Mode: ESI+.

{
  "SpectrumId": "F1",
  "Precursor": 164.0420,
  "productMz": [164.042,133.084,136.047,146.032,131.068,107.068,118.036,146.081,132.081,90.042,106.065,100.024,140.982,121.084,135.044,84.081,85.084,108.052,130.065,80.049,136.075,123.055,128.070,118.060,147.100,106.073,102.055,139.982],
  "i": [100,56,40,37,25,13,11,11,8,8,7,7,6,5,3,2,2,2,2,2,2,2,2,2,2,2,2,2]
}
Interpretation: Ion formula C9H7O3+; adduct and structure open. What was isolated is the M+1 isotope of that ion. RT 193 s.

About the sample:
Sample origin: Nicotiana benthamiana
MS platform: Q Exactive
Preparation in this study: Leaf extracts from infiltrated N. benthamiana analyzed by LC-MS/MS on a Q Exactive; 10 ul injection.
Sample: material: leaf; genotype: empty vector; treatment: no labeled substrate
Study: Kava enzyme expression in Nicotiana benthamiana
Keywords: isotope labeling, Nicotiana benthamiana expression, kavalactone biosynthesis
Accession: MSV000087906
